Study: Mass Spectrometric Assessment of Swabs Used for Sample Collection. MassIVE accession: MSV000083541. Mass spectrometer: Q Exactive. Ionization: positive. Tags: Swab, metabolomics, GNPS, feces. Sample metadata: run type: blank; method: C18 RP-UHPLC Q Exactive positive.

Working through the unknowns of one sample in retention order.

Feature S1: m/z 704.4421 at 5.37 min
57.0704:29 87.0442:44[C4H7O2+] 89.0598:100[C4H9O2+] 103.0391:152[C4H7O3+] 133.0861:61 171.1381:999[C10H19O2+] 172.1415:52
Interpretation: Tentatively CCCCCCCC(=O)OCCOCCOCCOCCOCCOCCOCCOCCOCCOCCOCCOCC(=O)O (C32H62O15, [M+NH4]+). Likely class: Carboxylic acids and derivatives.
Candidates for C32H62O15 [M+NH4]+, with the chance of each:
54% CCCCCCCC(=O)OCCOCCOCCOCCOCCOCCOCCOCCOCCOCCOCCOCC(=O)O
3% CCCCCCCC(=O)OCCOC(=O)COCCOCCOCCOCCOCCOCCOCCOCCOCCOCCO (in silico)
43% something else

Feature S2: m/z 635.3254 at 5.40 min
79.0544:129[C6H7+] 81.0336:116[C5H5O+] 81.0701:87[C6H9+] 87.0443:176[C4H7O2+] 89.0599:754[C4H9O2+] 93.0701:93[C7H9+] 95.0858:94[C7H11+] 105.0699:94[C8H9+] 131.0856:97[C10H11+] 133.0862:334 171.1382:199[C10H19O2+] 275.1098:130[C10H20NaO7+] 319.1364:90[C12H24NaO8+] 635.3251:999[C28H52NaO14+ (precursor)]
Interpretation: Tentative composition C28H52NaO14+.

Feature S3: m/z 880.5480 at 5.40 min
57.0704:44[C4H9+] 67.0546:24 79.0545:32 81.0337:48[C5H5O+] 83.0493:24 87.0442:69[C4H7O2+] 89.0598:173[C4H9O2+] 91.0543:22 103.0391:112[C4H7O3+] 105.0699:22 131.0855:24 133.0861:106 171.1381:999[C10H19O2+] 172.1414:47
Interpretation: Tentative composition C40H82NO19+.
Candidates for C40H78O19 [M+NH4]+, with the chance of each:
7% CCCCCCCC(=O)OCCOCCOCCOCCOCCOCCOCCOCCOCCOCCOCCOCCOCCOCCOCCOCC(=O)O (in silico)
3% CCCCC(CC)C(=O)OCCOCCOCCOCCOCCOCCOCCOCCOCCOCCOCCOCCOCCOCCOCCOCC(=O)O (in silico)
90% something else

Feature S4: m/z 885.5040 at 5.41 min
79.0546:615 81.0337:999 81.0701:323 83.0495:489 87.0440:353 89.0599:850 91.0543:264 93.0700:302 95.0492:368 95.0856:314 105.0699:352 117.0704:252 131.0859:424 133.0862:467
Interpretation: Small ions: 131.0859 C10H11+, 117.0704 C9H9+, 105.0699 C8H9+, 95.0856 C7H11+, 95.0492 C6H7O+, 93.0700 C7H9+, 91.0543 C7H7+, 89.0599 C4H9O2+, 87.0440 C4H7O2+, 83.0495 C5H7O+, 81.0701 C6H9+, 81.0337 C5H5O+, 79.0546 C6H7+. No confident formula. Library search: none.

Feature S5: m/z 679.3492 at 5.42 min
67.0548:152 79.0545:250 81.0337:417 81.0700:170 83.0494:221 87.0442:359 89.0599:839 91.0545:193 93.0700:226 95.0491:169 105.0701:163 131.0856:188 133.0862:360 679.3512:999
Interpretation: Small ions: 131.0856 C10H11+, 105.0701 C8H9+, 95.0491 C6H7O+, 93.0700 C7H9+, 91.0545 C7H7+, 89.0599 C4H9O2+, 87.0442 C4H7O2+, 83.0494 C5H7O+, 81.0700 C6H9+, 81.0337 C5H5O+, 79.0545 C6H7+, 67.0548 C5H7+. Formula candidates: C39H51O10+ (score 0.26, explains 96%); C27H55N2O17+ (score 0.15, explains 100%). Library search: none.

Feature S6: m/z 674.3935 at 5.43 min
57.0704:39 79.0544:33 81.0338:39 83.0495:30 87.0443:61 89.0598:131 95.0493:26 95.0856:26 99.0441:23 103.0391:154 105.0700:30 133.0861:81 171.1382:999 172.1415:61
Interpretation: Small ions: 171.1382 C10H19O2+, 103.0391 C4H7O3+, 89.0598 C4H9O2+, 87.0443 C4H7O2+. No confident formula. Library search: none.

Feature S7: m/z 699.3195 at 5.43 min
79.0545:521[C6H7+] 81.0338:466[C5H5O+] 81.0702:373[C6H9+] 89.0599:582[C4H9O2+] 91.0544:570[C7H7+] 93.0700:454[C7H9+] 95.0493:999[C6H7O+] 105.0700:432[C8H9+] 117.0701:428[C9H9+] 119.0858:326[C9H11+] 131.0856:500[C10H11+] 133.0862:340 143.0857:333[C11H11+] 279.1747:482[C20H23O+]
Interpretation: Tentative composition C34H51O15+. This scan alone may not settle the call.

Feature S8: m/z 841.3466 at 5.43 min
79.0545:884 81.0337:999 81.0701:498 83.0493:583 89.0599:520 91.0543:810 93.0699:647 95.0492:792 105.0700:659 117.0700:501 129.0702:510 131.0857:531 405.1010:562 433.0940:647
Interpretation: Small ions: 131.0857 C10H11+, 129.0702 C10H9+, 117.0700 C9H9+, 105.0700 C8H9+, 95.0492 C6H7O+, 93.0699 C7H9+, 91.0543 C7H7+, 89.0599 C4H9O2+, 83.0493 C5H7O+, 81.0701 C6H9+, 81.0337 C5H5O+, 79.0545 C6H7+. No confident formula. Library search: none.

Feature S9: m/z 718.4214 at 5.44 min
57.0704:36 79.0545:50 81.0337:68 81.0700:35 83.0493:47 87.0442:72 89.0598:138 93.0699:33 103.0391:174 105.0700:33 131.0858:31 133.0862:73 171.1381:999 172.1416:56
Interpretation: Formula candidates: C32H64NO16+ (score 0.52, explains 95%). If right, neutral C32H60O16, [M+NH4]+. Assuming C32H64NO16+: fragment formulas: 171.1381 C10H19O2+, 103.0391 C4H7O3+, 89.0598 C4H9O2+, 87.0442 C4H7O2+, 83.0493 C5H7O+, 81.0337 C5H5O+, 79.0545 C6H7+. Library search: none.

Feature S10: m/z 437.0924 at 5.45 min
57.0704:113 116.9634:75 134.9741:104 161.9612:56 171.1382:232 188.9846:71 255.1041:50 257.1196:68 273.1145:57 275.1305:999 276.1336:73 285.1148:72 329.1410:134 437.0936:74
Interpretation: Small ions: 171.1382 C10H19O2+, 57.0704 C4H9+. No confident formula. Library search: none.

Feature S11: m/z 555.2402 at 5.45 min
67.0546:163[C5H7+] 79.0545:153[C6H7+] 91.0543:147[C7H7+] 93.0700:136[C7H9+] 95.0856:133[C7H11+] 117.0700:369[C9H9+] 119.0856:138[C9H11+] 131.0856:533[C10H11+] 145.1013:393[C11H13+] 171.1380:170[C10H19O2+] 173.1326:999[C13H17+] 435.1958:163 495.2179:333 555.2393:462[C25H40NaO12+ (precursor)]
Interpretation: C25H40NaO12+; most likely C25H40O12 as [M+Na]+. No structure assigned. Another ion of the same compound would help confirm this.

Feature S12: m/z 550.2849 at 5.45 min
67.0546:77[C5H7+] 79.0545:64[C6H7+] 91.0543:64[C7H7+] 93.0700:56[C7H9+] 95.0856:67[C7H11+] 105.0699:52[C8H9+] 107.0856:51[C8H11+] 117.0700:197[C9H9+] 119.0856:66[C9H11+] 131.0857:289[C10H11+] 145.1013:225[C11H13+] 173.1327:999[C13H17+] 174.1360:79 233.1538:87[C15H21O2+]
Interpretation: C25H44NO12+; most likely C25H40O12 as [M+NH4]+. No structure assigned.

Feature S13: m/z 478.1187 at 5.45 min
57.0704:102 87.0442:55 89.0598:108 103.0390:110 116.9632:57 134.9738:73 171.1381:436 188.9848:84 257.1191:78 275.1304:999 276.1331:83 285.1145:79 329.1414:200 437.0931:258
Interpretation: Small ions: 171.1381 C10H19O2+, 103.0390 C4H7O3+, 89.0598 C4H9O2+, 87.0442 C4H7O2+, 57.0704 C4H9+. No confident formula. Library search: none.

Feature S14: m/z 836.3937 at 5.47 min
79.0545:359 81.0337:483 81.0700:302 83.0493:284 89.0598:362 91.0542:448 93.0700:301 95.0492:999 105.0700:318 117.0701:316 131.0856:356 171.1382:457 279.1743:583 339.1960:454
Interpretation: Small ions: 171.1382 C10H19O2+, 131.0856 C10H11+, 117.0701 C9H9+, 105.0700 C8H9+, 95.0492 C6H7O+, 93.0700 C7H9+, 91.0542 C7H7+, 89.0598 C4H9O2+, 83.0493 C5H7O+, 81.0700 C6H9+, 81.0337 C5H5O+, 79.0545 C6H7+. No confident formula. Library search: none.

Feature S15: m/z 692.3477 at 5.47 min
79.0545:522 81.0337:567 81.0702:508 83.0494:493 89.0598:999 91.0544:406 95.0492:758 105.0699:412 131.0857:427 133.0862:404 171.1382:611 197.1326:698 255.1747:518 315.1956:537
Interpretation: Formula candidates: C32H54NO15+ (score 0.55, explains 100%). If right, neutral C32H50O15, [M+NH4]+. Assuming C32H54NO15+: fragment formulas: 315.1956 C20H27O3+, 255.1747 C18H23O+, 197.1326 C15H17+, 171.1382 C10H19O2+, 131.0857 C10H11+, 105.0699 C8H9+, 95.0492 C6H7O+, 91.0544 C7H7+, 89.0598 C4H9O2+, 83.0494 C5H7O+, 81.0702 C6H9+, 81.0337 C5H5O+, 79.0545 C6H7+. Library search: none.

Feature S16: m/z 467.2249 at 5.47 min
81.0701:81[C6H9+] 89.0598:108[C4H9O2+] 95.0491:115[C6H7O+] 95.0854:72[C7H11+] 119.0857:88[C9H11+] 121.1010:85[C9H13+] 147.1170:225[C11H15+] 171.1382:427[C10H19O2+] 187.1483:126[C14H19+] 205.1585:102[C14H21O+] 287.1620:309[C16H24NaO3+] 347.1832:554[C18H28NaO5+] 407.2048:767[C20H32NaO7+ loss of C2H4O2] 467.2255:999[C22H36NaO9+ (precursor)]
Interpretation: C22H36NaO9+; most likely C22H36O9 as [M+Na]+. No structure assigned.

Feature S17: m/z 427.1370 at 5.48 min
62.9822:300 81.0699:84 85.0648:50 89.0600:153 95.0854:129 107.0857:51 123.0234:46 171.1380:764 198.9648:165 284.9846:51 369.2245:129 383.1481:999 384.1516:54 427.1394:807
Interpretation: Losses from the precursor: CO2 to 383.1481. Small ions: 171.1380 C10H19O2+, 107.0857 C8H11+, 95.0854 C7H11+, 89.0600 C4H9O2+, 81.0699 C6H9+. No confident formula. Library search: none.

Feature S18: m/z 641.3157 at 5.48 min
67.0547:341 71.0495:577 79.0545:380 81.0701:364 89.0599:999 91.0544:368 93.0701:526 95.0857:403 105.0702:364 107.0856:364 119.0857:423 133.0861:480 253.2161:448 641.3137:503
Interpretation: Formula candidates: C32H49O13+ (score 0.58, explains 100%). If right, neutral C32H48O13, [M+H]+. Assuming C32H49O13+: fragments: 253.2161 C16H29O2+, 119.0857 C9H11+, 107.0856 C8H11+, 105.0702 C8H9+, 95.0857 C7H11+, 93.0701 C7H9+, 91.0544 C7H7+, 89.0599 C4H9O2+, 81.0701 C6H9+, 79.0545 C6H7+, 71.0495 C4H7O+, 67.0547 C5H7+. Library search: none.

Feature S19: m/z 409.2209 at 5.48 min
79.0546:108[C6H7+] 81.0702:131[C6H9+] 93.0700:127[C7H9+] 95.0492:279[C6H7O+] 95.0857:146[C7H11+] 117.0703:109[C9H9+] 119.0857:112[C9H11+] 145.1016:137[C11H13+] 171.1381:456[C10H19O2+] 189.1638:111[C14H21+] 229.1588:285 289.1781:348[C16H26NaO3+] 349.1996:656[C18H30NaO5+ loss of C2H4O2] 409.2205:999[C20H34NaO7+ (precursor)]
Interpretation: C20H34NaO7+; most likely C20H34O7 as [M+Na]+. No structure assigned. This scan alone may not settle the call.

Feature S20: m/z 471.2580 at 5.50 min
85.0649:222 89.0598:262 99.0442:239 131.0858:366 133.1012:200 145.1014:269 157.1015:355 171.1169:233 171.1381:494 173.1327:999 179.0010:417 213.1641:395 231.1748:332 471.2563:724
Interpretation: Small ions: 173.1327 C13H17+, 171.1381 C10H19O2+, 171.1169 C13H15+, 157.1015 C12H13+, 145.1014 C11H13+, 131.0858 C10H11+, 99.0442 C5H7O2+, 89.0598 C4H9O2+, 85.0649 C5H9O+. No confident formula. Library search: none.

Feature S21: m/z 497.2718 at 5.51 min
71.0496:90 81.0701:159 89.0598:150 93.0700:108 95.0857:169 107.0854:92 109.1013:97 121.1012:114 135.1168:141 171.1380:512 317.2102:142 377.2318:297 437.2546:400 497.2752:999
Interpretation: Losses from the precursor: C6H12O6 to 317.2102. Small ions: 171.1380 C10H19O2+, 135.1168 C10H15+, 121.1012 C9H13+, 109.1013 C8H13+, 107.0854 C8H11+, 95.0857 C7H11+, 93.0700 C7H9+, 89.0598 C4H9O2+, 81.0701 C6H9+, 71.0496 C4H7O+. Formula candidates: C24H42NaO9+ (score 0.30, explains 96%). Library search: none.

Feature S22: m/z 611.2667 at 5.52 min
81.0701:273[C6H9+] 87.0443:263[C4H7O2+] 89.0598:999[C4H9O2+] 105.0701:327[C8H9+] 131.0857:288[C10H11+] 133.0864:316 145.1012:270[C11H13+] 199.1693:425[C12H23O2+] 229.1591:371[C16H21O+] 277.0958:266 431.2049:352[C22H32NaO7+] 491.2250:413[C24H36NaO9+] 551.2479:461[C26H40NaO11+ loss of C2H4O2] 611.2657:657[C28H44NaO13+ (precursor)]
Interpretation: Tentative composition C28H44NaO13+.

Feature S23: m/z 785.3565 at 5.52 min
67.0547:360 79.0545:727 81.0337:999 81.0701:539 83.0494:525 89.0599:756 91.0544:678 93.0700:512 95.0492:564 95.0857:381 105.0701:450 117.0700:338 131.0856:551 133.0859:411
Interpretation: Small ions: 131.0856 C10H11+, 117.0700 C9H9+, 105.0701 C8H9+, 95.0857 C7H11+, 95.0492 C6H7O+, 93.0700 C7H9+, 91.0544 C7H7+, 89.0599 C4H9O2+, 83.0494 C5H7O+, 81.0701 C6H9+, 81.0337 C5H5O+, 79.0545 C6H7+, 67.0547 C5H7+. No confident formula. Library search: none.

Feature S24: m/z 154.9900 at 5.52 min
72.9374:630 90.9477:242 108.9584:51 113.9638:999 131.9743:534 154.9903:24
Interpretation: Reads as inorganic or metal-containing ion.

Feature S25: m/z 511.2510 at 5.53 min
89.0598:409[C4H9O2+] 95.0855:227[C7H11+] 99.0442:709[C5H7O2+] 103.0390:327[C4H7O3+] 109.1012:193[C8H13+] 169.1588:577[C11H21O+] 171.1378:607[C10H19O2+] 197.1535:289[C12H21O2+] 241.1801:999[C14H25O3+] 242.1833:193 331.1883:412[C18H28NaO4+] 391.2082:471[C20H32NaO6+] 451.2311:479[C22H36NaO8+ loss of C2H4O2] 511.2523:927[C24H40NaO10+ (precursor)]
Interpretation: Tentative composition C24H40NaO10+. Another ion of the same compound would help confirm this.

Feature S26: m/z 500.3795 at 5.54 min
57.0704:215[C4H9+] 69.0703:48[C5H9+] 71.0495:74[C4H7O+] 71.0859:329[C5H11+] 73.0651:77[C4H9O+] 87.0442:77[C4H7O2+] 89.0598:999[C4H9O2+] 113.1326:46[C8H17+] 117.0912:66[C6H13O2+] 133.0861:436 177.1123:115 201.1853:92[C12H25O2+] 447.3473:45 483.3536:49[C24H51O9+ loss of NH3]
Interpretation: Tentatively CCCCCCCCOCCOCCOCCOCCOCCOCCOCCOCCO or a related isomer (C24H50O9, [M+NH4]+). Likely class: Organooxygen compounds.
Candidates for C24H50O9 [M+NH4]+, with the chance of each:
41% CCCCCCCCOCCOCCOCCOCCOCCOCCOCCOCCO
59% something else

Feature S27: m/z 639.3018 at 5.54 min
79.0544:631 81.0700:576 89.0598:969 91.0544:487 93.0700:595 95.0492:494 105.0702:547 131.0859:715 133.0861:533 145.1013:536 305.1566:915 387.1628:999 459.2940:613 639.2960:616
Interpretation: Small ions: 145.1013 C11H13+, 131.0859 C10H11+, 105.0702 C8H9+, 95.0492 C6H7O+, 93.0700 C7H9+, 91.0544 C7H7+, 89.0598 C4H9O2+, 81.0700 C6H9+, 79.0544 C6H7+. No confident formula. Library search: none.

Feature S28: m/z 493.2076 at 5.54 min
71.0494:71[C4H7O+] 81.0701:95[C6H9+] 89.0599:154[C4H9O2+] 95.0855:105[C7H11+] 119.0856:96[C9H11+] 313.1369:102 313.2344:234[C16H34NaO4+] 331.1459:176 367.2460:479[C19H36NaO5+] 373.1997:88 395.2409:999[C20H36NaO6+ loss of H2O4S] 396.2438:103 433.2193:155 475.1983:80[C20H36NaO9S+ loss of H2O]
Interpretation: C20H38NaO10S+; most likely C20H38O10S as [M+Na]+. No structure assigned.

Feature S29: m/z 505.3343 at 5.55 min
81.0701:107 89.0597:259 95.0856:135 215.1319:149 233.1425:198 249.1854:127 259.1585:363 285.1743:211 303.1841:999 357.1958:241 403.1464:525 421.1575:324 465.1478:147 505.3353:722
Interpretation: Tentative composition C24H50NaO9+. Another ion of the same compound would help confirm this. Much of the strong signal is not assigned to this ion.
